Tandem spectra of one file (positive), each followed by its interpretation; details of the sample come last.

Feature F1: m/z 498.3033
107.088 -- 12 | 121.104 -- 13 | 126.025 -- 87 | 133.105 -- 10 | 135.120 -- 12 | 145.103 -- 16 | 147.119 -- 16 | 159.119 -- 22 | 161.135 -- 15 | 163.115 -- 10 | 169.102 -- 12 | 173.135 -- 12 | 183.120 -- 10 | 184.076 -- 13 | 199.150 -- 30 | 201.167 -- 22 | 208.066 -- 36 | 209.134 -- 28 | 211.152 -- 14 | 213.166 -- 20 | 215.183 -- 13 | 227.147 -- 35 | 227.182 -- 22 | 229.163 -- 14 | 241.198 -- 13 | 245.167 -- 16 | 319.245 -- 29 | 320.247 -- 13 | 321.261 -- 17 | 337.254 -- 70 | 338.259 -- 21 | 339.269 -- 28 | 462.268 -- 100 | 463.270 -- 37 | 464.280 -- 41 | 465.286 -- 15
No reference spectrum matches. No formula scored well. Low-mass fragments fit 145.103 C11H13+. tR 4.6 min.

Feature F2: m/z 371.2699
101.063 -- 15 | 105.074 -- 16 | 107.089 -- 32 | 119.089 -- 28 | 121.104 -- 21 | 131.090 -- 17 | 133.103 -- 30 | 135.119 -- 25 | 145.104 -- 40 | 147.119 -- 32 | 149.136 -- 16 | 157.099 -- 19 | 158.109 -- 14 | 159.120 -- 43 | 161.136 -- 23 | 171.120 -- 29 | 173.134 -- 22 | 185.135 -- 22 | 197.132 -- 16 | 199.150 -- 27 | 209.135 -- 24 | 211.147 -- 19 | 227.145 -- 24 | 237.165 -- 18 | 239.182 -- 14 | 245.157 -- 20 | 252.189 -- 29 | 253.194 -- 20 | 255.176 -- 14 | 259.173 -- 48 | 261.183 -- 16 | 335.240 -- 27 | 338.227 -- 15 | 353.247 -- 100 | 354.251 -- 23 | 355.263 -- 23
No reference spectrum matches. No formula scored well. Low-mass fragments fit 173.134 C13H17+, 135.119 C10H15+. tR 4.7 min.

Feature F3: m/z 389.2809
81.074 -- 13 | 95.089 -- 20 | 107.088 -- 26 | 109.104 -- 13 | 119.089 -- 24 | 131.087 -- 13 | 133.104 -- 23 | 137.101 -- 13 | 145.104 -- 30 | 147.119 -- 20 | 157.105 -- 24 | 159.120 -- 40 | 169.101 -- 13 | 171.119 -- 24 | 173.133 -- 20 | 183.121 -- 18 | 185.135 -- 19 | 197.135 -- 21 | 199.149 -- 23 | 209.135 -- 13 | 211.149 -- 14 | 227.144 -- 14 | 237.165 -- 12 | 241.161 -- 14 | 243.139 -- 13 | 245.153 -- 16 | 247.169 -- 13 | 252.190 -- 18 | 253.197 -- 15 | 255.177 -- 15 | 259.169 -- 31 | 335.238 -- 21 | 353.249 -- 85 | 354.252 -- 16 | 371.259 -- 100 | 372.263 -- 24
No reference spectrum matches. No formula scored well. Low-mass fragments fit 131.087 C10H11+. tR 4.7 min.

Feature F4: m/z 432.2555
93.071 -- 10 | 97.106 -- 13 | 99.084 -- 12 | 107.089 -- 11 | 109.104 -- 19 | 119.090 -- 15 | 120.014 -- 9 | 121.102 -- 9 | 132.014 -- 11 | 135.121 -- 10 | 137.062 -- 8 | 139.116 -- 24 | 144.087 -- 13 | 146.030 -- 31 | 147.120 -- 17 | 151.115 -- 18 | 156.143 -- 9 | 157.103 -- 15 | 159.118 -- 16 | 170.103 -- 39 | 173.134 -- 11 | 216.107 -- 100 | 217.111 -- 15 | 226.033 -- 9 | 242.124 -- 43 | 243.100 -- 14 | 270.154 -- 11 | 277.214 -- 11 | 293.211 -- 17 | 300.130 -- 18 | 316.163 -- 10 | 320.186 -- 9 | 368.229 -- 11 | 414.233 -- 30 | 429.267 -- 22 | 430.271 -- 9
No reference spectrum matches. No formula scored well. Low-mass fragments fit 173.134 C13H17+, 159.118 C12H15+, 157.103 C12H13+, 121.102 C9H13+, 93.071 C7H9+. tR 4.7 min.

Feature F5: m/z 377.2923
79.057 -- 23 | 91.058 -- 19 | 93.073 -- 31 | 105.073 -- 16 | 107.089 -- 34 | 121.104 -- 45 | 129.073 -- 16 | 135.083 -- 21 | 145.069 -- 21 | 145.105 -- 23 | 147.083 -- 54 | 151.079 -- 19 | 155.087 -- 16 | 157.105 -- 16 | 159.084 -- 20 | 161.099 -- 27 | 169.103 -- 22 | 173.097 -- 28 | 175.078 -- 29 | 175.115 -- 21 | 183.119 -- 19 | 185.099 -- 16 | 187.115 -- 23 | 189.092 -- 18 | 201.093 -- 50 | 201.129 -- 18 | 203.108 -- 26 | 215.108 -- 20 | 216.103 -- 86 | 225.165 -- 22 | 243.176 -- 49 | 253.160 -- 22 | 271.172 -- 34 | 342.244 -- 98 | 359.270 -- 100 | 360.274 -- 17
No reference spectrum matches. No formula scored well. Low-mass fragments fit 169.103 C13H13+, 155.087 C12H11+. tR 4.8 min.

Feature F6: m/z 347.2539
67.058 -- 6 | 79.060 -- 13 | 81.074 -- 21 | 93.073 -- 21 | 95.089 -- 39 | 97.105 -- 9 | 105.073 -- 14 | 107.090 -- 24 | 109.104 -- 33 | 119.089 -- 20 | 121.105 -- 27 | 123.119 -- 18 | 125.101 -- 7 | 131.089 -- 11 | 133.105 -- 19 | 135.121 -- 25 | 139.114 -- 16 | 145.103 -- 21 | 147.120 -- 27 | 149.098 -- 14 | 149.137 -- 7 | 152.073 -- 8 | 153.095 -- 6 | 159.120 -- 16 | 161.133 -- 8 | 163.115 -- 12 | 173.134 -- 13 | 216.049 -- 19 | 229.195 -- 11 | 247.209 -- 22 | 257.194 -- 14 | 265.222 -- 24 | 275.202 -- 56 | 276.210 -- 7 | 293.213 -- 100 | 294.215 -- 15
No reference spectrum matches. No formula scored well. Low-mass fragments fit 173.134 C13H17+, 139.114 C9H15O+. tR 4.8 min.

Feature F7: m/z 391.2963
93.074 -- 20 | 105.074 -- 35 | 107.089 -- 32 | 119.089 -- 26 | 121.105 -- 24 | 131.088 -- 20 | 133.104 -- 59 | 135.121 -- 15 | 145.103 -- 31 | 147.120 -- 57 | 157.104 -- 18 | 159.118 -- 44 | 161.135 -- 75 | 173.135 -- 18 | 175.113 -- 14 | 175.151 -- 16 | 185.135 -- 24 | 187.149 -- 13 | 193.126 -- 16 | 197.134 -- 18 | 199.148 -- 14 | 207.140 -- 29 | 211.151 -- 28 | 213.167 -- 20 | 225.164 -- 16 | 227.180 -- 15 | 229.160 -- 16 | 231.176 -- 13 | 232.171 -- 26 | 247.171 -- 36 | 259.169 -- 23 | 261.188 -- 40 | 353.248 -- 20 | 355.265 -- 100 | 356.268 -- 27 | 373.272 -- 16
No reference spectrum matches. No formula scored well. Low-mass fragments fit 159.118 C12H15+, 145.103 C11H13+. tR 4.9 min.

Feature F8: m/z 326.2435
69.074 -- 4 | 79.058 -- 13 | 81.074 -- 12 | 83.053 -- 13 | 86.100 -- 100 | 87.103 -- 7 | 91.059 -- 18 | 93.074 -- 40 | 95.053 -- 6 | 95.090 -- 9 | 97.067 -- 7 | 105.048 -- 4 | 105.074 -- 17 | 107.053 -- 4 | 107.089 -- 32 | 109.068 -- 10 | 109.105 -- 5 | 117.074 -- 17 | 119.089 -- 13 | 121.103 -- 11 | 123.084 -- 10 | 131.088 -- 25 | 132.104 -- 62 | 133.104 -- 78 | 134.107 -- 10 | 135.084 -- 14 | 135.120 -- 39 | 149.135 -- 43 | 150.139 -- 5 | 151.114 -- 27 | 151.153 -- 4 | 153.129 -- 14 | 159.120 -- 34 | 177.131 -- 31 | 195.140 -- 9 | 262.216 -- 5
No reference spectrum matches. No formula scored well. Low-mass fragments fit 153.129 C10H17O+, 121.103 C9H13+, 97.067 C6H9O+. tR 5.0 min.

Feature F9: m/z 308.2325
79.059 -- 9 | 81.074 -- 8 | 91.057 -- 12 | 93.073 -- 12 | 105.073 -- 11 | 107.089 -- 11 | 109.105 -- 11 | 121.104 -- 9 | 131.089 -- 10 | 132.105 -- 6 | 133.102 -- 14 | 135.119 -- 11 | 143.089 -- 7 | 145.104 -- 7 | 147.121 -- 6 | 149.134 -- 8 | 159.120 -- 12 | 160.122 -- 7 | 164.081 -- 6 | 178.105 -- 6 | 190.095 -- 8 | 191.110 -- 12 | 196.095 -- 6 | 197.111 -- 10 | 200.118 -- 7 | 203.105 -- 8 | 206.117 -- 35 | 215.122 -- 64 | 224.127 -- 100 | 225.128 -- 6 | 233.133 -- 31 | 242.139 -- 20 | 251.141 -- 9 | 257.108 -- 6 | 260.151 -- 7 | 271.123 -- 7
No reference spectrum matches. No formula scored well. Low-mass fragments fit 149.134 C11H17+. tR 5.0 min.

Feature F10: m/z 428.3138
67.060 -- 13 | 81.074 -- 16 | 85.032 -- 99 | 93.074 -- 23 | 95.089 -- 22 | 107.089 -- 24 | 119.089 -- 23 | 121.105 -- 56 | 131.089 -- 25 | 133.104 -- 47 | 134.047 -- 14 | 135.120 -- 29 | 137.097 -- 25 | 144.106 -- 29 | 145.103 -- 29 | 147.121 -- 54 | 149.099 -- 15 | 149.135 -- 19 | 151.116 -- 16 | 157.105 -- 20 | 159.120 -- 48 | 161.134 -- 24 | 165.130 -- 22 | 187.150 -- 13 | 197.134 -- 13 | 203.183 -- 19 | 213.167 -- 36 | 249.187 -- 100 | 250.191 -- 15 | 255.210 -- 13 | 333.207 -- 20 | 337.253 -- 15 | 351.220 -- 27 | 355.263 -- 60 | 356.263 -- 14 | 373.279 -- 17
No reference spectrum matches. No formula scored well. Losses from the precursor: C3H9NO2 to 337.253. Low-mass fragments fit 165.130 C11H17O+, 161.134 C12H17+, 145.103 C11H13+. tR 5.1 min.

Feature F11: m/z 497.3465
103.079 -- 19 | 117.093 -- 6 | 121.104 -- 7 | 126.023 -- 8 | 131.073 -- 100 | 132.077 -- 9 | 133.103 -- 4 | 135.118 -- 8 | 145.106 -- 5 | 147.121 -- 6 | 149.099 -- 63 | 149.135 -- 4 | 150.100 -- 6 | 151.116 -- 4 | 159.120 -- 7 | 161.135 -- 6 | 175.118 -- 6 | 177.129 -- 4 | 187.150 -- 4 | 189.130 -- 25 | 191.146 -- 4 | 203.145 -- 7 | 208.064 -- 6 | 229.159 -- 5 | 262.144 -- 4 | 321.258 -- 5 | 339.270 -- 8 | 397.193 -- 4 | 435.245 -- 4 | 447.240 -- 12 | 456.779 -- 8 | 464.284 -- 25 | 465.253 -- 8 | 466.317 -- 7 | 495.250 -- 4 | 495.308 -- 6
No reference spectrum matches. No formula scored well. Low-mass fragments fit 135.118 C10H15+, 117.093 C6H13O2+. tR 5.2 min.

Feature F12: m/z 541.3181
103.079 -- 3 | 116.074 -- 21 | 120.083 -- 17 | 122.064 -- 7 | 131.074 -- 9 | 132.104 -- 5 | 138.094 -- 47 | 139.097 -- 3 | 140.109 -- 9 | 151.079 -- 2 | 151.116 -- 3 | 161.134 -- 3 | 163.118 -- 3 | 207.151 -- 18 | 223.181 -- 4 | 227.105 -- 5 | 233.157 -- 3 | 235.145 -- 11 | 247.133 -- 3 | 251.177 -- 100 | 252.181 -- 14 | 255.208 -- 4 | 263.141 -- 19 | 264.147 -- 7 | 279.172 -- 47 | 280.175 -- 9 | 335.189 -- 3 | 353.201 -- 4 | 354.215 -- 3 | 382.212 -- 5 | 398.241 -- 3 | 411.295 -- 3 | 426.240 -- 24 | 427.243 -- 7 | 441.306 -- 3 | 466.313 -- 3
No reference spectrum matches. No formula scored well. Low-mass fragments fit 140.109 C8H14NO+, 138.094 C8H12NO+. tR 5.2 min.

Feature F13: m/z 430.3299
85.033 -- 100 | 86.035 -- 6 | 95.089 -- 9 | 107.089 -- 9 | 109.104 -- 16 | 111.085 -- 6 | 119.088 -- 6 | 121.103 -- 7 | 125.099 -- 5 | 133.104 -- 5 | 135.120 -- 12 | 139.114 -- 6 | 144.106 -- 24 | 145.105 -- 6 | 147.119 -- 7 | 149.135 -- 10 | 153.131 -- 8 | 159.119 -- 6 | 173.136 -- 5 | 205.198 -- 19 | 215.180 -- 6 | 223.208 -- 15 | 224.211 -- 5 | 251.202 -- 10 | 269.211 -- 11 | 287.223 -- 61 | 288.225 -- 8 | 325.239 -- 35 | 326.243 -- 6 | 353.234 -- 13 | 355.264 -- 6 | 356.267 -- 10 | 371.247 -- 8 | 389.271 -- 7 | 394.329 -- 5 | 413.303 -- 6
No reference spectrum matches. No formula scored well. Low-mass fragments fit 159.119 C12H15+, 147.119 C11H15+, 121.103 C9H13+. tR 5.4 min.

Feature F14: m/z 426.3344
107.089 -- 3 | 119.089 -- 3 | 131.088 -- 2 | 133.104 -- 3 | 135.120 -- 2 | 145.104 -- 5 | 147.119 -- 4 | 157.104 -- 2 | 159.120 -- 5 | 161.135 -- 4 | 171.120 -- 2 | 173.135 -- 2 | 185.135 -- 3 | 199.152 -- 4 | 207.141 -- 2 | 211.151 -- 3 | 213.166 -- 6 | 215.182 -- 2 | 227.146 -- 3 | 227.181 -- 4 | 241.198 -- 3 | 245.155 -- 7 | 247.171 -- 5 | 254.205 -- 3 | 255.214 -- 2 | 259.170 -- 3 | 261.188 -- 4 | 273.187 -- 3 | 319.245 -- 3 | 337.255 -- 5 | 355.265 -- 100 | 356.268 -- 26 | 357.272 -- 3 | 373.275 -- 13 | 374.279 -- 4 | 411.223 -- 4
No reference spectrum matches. Tentative formulas, best first: C23H44N3O4+, score 0.21. tR 5.4 min.

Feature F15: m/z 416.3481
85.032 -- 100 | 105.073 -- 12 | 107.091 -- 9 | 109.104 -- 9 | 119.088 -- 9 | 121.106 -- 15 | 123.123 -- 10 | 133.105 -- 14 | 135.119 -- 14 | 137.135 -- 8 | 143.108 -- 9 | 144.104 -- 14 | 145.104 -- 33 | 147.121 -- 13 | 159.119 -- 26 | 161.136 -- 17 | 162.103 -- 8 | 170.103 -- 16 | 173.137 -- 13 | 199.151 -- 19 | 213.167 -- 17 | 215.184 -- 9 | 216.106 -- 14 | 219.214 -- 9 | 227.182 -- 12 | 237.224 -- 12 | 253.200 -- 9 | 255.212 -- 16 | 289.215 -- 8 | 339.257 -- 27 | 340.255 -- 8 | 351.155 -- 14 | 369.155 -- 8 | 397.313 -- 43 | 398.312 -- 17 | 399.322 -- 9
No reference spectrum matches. No formula scored well. Low-mass fragments fit 135.119 C10H15+. tR 5.5 min.

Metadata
Source: Mus musculus
Mass spectrometer: impact
Study design: Fecal metabolomics of mice infected with Trypanosoma cruzi (Chagas disease model) compared with uninfected mice. Feces were collected repeatedly from before infection up to 90 days post-infection.
Method: LC-MS C18 positive ESI, maXis Impact
Extract: 50% methanol
Health: healthy
Time: day 64 post-infection
Treatment: uninfected control
Infection phase: post
Latitude and longitude as deposited: 32.84 N, 117.26 W
Material: feces
Accession: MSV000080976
